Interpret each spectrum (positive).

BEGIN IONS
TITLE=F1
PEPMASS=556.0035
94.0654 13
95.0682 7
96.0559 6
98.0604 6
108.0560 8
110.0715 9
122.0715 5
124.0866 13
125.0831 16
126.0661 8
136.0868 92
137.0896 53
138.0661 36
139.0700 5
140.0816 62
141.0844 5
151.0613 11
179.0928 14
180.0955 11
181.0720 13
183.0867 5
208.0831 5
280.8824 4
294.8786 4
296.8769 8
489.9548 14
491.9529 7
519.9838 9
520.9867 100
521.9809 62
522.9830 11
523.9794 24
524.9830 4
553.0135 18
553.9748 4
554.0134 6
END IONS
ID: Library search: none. No formula scored well. Neutral losses: CH4O to 523.9794. Fragments with one fitting formula: 140.0816 C6H10N3O+, 138.0661 C6H8N3O+, 136.0868 C7H10N3+, 126.0661 C5H8N3O+, 124.0866 C6H10N3+, 122.0715 C6H8N3+, 110.0715 C5H8N3+, 98.0604 C5H8NO+, 96.0559 C4H6N3+, 94.0654 C6H8N+. RT = 351 s

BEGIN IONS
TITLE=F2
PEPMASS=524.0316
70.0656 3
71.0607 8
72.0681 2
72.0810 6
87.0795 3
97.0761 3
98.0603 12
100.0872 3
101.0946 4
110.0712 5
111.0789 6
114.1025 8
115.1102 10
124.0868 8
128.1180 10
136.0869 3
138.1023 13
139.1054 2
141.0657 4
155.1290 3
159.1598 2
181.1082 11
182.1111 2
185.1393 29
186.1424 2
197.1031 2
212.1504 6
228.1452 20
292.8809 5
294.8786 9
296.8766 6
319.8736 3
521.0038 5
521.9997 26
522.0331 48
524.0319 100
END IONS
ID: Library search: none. No formula scored well. Fragments with one fitting formula: 155.1290 C7H15N4+, 141.0657 C6H9N2O2+, 138.1023 C7H12N3+, 136.0869 C7H10N3+, 128.1180 C6H14N3+, 124.0868 C6H10N3+, 114.1025 C5H12N3+, 110.0712 C5H8N3+, 100.0872 C4H10N3+, 98.0603 C5H8NO+, 97.0761 C5H9N2+, 72.0810 C4H10N+, 71.0607 C3H7N2+, 70.0656 C4H8N+. RT = 354 s

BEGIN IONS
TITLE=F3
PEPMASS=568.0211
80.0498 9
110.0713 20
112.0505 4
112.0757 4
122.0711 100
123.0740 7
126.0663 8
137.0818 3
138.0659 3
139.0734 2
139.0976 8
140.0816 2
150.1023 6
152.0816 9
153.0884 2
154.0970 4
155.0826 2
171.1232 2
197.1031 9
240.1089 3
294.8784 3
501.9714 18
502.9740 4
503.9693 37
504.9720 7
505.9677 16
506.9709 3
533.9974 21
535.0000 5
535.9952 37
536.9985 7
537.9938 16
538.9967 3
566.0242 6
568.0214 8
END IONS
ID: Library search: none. No formula scored well. Neutral losses: CH4O to 535.9952. Fragments with one fitting formula: 152.0816 C7H10N3O+, 150.1023 C8H12N3+, 139.0976 C6H11N4+, 126.0663 C5H8N3O+, 122.0711 C6H8N3+, 110.0713 C5H8N3+, 80.0498 C5H6N+. Commonly read as 110.0713 (histidine immonium), though other structures fit. RT = 355 s

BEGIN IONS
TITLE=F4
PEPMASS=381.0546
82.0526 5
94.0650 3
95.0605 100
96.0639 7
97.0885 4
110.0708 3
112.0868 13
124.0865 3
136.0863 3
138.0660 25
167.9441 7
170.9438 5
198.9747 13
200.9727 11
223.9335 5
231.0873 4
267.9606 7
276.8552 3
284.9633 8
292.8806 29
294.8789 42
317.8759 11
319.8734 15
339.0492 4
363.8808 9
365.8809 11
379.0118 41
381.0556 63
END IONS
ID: Likely COc1ccc(CC(=NO)C(=O)NCCc2c[nH]cn2)cc1Br (C15H17BrN4O3, [M+H]+). RT = 355 s

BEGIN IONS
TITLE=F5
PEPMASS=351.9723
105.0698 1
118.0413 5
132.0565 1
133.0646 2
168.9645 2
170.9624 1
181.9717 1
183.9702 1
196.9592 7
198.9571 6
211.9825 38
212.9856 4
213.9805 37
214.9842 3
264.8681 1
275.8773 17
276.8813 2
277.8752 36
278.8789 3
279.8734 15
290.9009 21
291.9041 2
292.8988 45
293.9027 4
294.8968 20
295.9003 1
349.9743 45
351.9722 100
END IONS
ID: Reads as inorganic or metal-containing ion. RT = 356 s

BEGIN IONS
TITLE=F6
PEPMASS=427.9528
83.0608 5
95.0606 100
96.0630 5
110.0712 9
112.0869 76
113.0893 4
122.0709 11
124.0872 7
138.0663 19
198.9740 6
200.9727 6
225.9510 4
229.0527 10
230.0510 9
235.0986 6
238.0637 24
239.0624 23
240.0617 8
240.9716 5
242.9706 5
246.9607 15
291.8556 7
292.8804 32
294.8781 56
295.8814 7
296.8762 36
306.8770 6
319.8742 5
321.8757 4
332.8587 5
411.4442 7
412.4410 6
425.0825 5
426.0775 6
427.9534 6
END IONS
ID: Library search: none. No formula scored well. Fragments with one fitting formula: 138.0663 C6H8N3O+, 124.0872 C6H10N3+, 122.0709 C6H8N3+, 112.0869 C5H10N3+, 110.0712 C5H8N3+, 95.0606 C5H7N2+. RT = 362 s

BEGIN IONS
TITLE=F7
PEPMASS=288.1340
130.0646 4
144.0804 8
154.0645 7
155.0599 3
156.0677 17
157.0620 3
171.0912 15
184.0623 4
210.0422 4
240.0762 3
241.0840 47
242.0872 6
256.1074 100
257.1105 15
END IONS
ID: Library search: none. No formula scored well. Neutral losses: CH4O to 256.1074. Fragments with one fitting formula: 144.0804 C10H10N+. RT = 365 s

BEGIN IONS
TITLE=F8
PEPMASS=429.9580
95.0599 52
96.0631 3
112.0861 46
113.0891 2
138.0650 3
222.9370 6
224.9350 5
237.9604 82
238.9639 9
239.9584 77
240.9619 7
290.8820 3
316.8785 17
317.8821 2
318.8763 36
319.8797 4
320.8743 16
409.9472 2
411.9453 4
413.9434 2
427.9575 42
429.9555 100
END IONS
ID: Reads as inorganic or metal-containing ion. RT = 368 s

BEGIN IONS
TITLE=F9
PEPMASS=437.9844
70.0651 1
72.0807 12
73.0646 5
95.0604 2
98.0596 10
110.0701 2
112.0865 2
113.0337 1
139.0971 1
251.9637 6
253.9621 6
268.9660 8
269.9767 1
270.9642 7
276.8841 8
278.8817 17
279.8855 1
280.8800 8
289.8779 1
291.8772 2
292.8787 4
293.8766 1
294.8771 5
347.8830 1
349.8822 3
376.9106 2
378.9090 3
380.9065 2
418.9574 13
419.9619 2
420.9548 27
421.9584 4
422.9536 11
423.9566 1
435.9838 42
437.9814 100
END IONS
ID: Reads as inorganic or metal-containing ion. RT = 368 s

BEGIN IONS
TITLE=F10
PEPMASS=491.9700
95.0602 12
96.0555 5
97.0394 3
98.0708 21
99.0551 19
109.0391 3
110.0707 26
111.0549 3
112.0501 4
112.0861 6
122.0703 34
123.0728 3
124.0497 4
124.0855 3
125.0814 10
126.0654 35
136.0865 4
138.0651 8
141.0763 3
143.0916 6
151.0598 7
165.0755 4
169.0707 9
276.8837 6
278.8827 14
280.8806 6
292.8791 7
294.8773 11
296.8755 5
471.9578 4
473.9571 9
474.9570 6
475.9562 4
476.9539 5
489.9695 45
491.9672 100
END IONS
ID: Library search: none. No formula scored well. Fragments with one fitting formula: 136.0865 C7H10N3+, 112.0501 C4H6N3O+, 111.0549 C5H7N2O+, 99.0551 C4H7N2O+, 98.0708 C4H8N3+, 97.0394 C4H5N2O+, 96.0555 C4H6N3+, 95.0602 C5H7N2+. RT = 369 s

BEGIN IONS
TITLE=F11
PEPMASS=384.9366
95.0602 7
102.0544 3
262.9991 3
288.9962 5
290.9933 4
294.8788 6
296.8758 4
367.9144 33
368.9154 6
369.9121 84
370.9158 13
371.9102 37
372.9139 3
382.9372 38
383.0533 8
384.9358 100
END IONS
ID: Reads as inorganic or metal-containing ion. RT = 371 s

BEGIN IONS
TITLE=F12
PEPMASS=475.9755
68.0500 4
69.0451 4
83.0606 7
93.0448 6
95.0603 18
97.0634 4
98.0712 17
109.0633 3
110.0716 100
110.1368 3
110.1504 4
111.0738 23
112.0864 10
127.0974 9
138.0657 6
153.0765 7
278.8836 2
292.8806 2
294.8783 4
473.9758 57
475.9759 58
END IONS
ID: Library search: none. No formula scored well. Fragments with one fitting formula: 127.0974 C5H11N4+, 112.0864 C5H10N3+, 110.0716 C5H8N3+, 98.0712 C4H8N3+, 95.0603 C5H7N2+, 93.0448 C5H5N2+, 83.0606 C4H7N2+. Commonly read as 110.0716 (histidine immonium), though other structures fit. RT = 371 s

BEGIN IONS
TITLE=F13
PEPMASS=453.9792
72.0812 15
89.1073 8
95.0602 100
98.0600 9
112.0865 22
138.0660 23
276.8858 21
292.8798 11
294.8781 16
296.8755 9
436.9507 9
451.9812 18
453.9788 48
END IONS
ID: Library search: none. No formula scored well. Fragments with one fitting formula: 138.0660 C6H8N3O+, 112.0865 C5H10N3+, 95.0602 C5H7N2+, 89.1073 C4H13N2+, 72.0812 C4H10N+. RT = 372 s

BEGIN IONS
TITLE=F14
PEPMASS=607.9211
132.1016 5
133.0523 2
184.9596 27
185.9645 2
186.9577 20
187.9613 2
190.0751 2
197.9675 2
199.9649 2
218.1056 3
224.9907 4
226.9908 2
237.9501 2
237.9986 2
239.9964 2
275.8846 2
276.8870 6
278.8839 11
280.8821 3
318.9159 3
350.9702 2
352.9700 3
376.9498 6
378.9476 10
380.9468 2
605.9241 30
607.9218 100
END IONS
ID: [M+H]+ of C20H22Br3N3O4; best candidate, uncertain: NCCCOc1c(Br)cc(CCNC(=O)C(Cc2ccc(O)c(Br)c2)=NO)cc1Br. The selected precursor is its M+2 isotope peak. RT = 379 s

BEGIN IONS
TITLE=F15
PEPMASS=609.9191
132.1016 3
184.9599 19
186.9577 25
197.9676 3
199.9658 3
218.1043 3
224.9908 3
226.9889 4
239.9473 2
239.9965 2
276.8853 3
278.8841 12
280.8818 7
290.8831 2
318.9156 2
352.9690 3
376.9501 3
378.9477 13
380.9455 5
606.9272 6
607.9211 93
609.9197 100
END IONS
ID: Reads as inorganic or metal-containing ion. RT = 381 s

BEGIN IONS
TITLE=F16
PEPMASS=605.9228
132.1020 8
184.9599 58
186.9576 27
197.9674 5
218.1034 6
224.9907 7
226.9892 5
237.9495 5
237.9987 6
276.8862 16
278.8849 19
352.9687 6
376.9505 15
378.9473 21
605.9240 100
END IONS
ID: [M+H]+ of C20H22Br3N3O4; best candidate, uncertain: NCCCOc1c(Br)cc(CCNC(=O)C(Cc2ccc(O)c(Br)c2)=NO)cc1Br. RT = 381 s

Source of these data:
Species: Verongula (sponge)
This injection: extract: dichloromethane-methanol (1:1); method: C18 reversed phase, positive ESI, Bruker ImpactII Qq-TOF; material: frozen sponge tissue; setting: Florida Keys
Title: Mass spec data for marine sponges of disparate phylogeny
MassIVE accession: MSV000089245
